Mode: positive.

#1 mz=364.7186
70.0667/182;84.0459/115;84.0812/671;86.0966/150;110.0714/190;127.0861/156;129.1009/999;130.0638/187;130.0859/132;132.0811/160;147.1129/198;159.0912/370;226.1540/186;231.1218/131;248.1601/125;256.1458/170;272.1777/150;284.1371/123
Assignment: Low-mass fragments fit 159.0912 C10H11N2+, 132.0811 C9H10N+, 86.0966 C5H12N+, 84.0812 C5H10N+. No confident formula. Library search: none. Retention 3.1 min.

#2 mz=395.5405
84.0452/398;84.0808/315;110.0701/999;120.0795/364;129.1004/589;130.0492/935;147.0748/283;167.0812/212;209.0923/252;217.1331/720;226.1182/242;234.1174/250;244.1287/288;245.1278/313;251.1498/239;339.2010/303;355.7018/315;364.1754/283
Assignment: Low-mass fragments fit 130.0492 C5H8NO3+, 84.0808 C5H10N+, 84.0452 C4H6NO+. No confident formula. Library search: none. Retention 3.2 min.

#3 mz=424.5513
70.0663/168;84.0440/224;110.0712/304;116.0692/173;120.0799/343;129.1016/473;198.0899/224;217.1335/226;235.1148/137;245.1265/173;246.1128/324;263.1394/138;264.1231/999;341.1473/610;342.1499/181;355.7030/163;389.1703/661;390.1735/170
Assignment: Low-mass fragments fit 84.0440 C4H6NO+. No confident formula. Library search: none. Retention 3.2 min.

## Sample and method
Source given for the study: food metagenome
MS platform: maXis
Run details: method: C18 reverse phase UHPLC, ESI positive, Bruker maXis impact HD; setting: solid material, frozen; extract: ethanol-water (19:1); material: Cheese_cow_semi_hard_or_soft
Dataset: GFOP - Food - Beverage - Data set 1
Repository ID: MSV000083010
